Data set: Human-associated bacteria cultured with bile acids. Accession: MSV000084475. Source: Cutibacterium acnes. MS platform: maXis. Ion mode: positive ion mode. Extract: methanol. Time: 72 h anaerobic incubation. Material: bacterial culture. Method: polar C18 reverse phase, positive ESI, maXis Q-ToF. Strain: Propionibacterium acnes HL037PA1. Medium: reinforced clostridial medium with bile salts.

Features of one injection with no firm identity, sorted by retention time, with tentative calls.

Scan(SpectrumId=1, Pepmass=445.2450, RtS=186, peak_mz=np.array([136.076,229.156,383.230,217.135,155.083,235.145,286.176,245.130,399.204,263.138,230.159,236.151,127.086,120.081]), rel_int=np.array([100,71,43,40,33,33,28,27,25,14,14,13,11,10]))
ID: Neutral losses: C2H6O to 399.204. Fragments with one fitting formula: 120.081 C8H10N+.

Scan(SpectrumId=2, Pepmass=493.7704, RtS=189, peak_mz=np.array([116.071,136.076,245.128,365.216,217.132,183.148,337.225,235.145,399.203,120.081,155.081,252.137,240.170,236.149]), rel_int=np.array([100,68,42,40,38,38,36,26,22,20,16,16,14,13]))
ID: Fragments with one fitting formula: 136.076 C8H10NO+, 120.081 C8H10N+, 116.071 C5H10NO2+. Commonly read as 136.076 (tyrosine immonium), 120.081 (phenylalanine immonium), though other structures fit.

Scan(SpectrumId=3, Pepmass=227.1761, RtS=190, peak_mz=np.array([86.096,154.159,182.157,114.093,94.064,181.098,98.100,116.100,199.179,171.032,91.052,203.935,113.120,139.009]), rel_int=np.array([100,42,12,11,11,8,8,7,6,5,5,4,4,4]), ion=["C5H12N+","C10H20N+","","","C6H8N+","","","","","","","","",""])
ID: Likely formula C12H22N2O2 ([M+H]+, ion C12H23N2O2+). This scan alone may not settle the call. Estimated probability 0.71.
Ranked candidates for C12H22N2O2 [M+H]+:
  0.40 Cyclo(L-leucyl-leucyl), CC(C)CC1NC(=O)C(CC(C)C)NC1=O
  0.09 Cyclo-(Leu-Ile), CCC(C)C1N=C(O)C(CC(C)C)N=C1O
  0.05 cyclo(L-isoleucyl-isoleucyl), CCC(C)C1NC(=O)C(C(C)CC)NC1=O
  0.46 something else

Scan(SpectrumId=4, Pepmass=602.2645, RtS=191, peak_mz=np.array([217.133,218.137,340.140,116.071,245.126,337.225,215.089,171.078,143.119,212.107,360.181,167.082,506.159,155.077]), rel_int=np.array([100,30,23,19,16,14,10,7,7,7,7,7,7,6]), ion=["C13H17N2O+","","","C5H10NO2+","","","C14H15S+","","","","","C8H11N2O2+","",""])
ID: Likely formula C29H39N5O7S ([M+H]+, ion C29H40N5O7S+). This scan alone may not settle the call. Estimated probability 0.93.
Ranked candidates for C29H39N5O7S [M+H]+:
  0.20 CSCCC(NC(=O)C1CCC(=O)N1)C(=O)N1CCCC1C(=O)NC(Cc1ccccc1)C(=O)N1CCCC1C(=O)O (in silico)
  0.80 something else

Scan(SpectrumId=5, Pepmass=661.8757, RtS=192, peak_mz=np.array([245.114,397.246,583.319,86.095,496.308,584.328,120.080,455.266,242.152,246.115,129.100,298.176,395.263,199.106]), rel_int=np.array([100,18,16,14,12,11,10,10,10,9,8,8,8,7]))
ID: Fragments with one fitting formula: 120.080 C8H10N+, 86.095 C5H12N+.

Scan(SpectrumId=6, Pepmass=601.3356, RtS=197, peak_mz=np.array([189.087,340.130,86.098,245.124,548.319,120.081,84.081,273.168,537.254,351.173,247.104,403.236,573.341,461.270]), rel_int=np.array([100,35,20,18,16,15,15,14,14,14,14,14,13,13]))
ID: Neutral losses: CO to 573.341. Fragments with one fitting formula: 120.081 C8H10N+, 84.081 C5H10N+. Commonly read as 120.081 (phenylalanine immonium), 84.081 (lysine or pipecolate immonium), though other structures fit.

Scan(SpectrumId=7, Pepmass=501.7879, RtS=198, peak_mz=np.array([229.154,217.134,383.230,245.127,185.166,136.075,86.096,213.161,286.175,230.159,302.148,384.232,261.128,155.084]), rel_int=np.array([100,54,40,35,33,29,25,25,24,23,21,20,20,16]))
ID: Fragments with one fitting formula: 86.096 C5H12N+. Commonly read as 86.096 (leucine or isoleucine immonium), though other structures fit.

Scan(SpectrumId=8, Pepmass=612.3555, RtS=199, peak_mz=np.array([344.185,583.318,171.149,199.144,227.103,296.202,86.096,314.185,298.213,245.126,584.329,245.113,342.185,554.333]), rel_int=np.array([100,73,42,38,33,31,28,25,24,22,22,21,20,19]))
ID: Fragments with one fitting formula: 86.096 C5H12N+. Commonly read as 86.096 (leucine or isoleucine immonium), though other structures fit.

Scan(SpectrumId=9, Pepmass=333.0632, RtS=204, peak_mz=np.array([333.061,130.066,131.070,156.010,132.086,267.118,213.982,93.052,152.079,301.035,103.051,245.101,285.255,160.010]), rel_int=np.array([100,97,14,13,12,10,9,8,8,8,8,8,8,8]), ion=["C12H14N4NaO4S+ precursor","C9H8N+","","C4H4N4OS+•","","","","","","C11H10N4NaO3S+","","C10H14N4NaO2+","",""])
ID: [M+Na]+ of C12H14N4O4S; probably Sulfadimethoxine, COc1cc(NS(=O)(=O)c2ccc(N)cc2)nc(OC)n1 or a near isomer. This ion alone may not settle the call. Estimated probability 0.87.

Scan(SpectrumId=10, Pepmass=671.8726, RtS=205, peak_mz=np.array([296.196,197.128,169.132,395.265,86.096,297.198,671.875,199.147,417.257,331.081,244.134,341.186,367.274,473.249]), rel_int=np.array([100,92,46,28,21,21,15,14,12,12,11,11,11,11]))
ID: Fragments with one fitting formula: 86.096 C5H12N+. Commonly read as 86.096 (leucine or isoleucine immonium), though other structures fit.

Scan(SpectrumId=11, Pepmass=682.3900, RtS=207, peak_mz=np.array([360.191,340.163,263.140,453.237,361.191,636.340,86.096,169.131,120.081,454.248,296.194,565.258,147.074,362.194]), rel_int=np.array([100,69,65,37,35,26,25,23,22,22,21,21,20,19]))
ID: Fragments with one fitting formula: 120.081 C8H10N+, 86.096 C5H12N+. Commonly read as 120.081 (phenylalanine immonium), 86.096 (leucine or isoleucine immonium), though other structures fit.

Scan(SpectrumId=12, Pepmass=295.1456, RtS=208, peak_mz=np.array([120.081,222.127,131.074,113.035,84.960,209.068,130.065,204.093,137.007,202.039,210.076,87.031,148.074,201.767]), rel_int=np.array([100,34,20,18,16,13,13,11,11,10,10,9,9,9]), ion=["C8H10N+","C16H16N+","","C4H5N2O2+","","","C9H8N+","C16H12+•","","","","","",""])
ID: Tentative composition C18H19N2O2+. This scan alone may not settle the call. Estimated probability 0.82.
Ranked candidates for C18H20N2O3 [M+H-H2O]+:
  0.28 Phe-Phe, NC(Cc1ccccc1)C(=O)NC(Cc1ccccc1)C(=O)O
  0.72 something else

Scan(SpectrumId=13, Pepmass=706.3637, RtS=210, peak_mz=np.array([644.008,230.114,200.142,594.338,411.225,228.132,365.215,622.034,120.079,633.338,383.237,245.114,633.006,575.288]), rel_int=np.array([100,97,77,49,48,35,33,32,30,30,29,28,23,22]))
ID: Unknown.

Scan(SpectrumId=14, Pepmass=769.3529, RtS=210, peak_mz=np.array([769.352,672.302,425.247,440.240,673.322,129.066,120.081,287.136,404.134,728.072,667.338,229.124,534.277,211.103]), rel_int=np.array([100,12,11,10,10,9,9,8,8,8,7,7,6,6]), ion=["C39H50N6NaO9+ precursor","","","","","C5H9N2O2+","C8H10N+","","","","","","","C5H15N4O5+"])
ID: Likely formula C39H50N6O9 ([M+Na]+, ion C39H50N6NaO9+). This ion alone may not settle the call. Estimated probability 0.73.

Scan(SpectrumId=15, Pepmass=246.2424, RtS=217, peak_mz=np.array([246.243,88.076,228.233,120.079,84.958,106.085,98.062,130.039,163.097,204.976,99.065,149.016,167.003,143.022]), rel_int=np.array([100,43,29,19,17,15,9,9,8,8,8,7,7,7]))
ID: Ion formula C14H32NO2+; adduct and structure open.
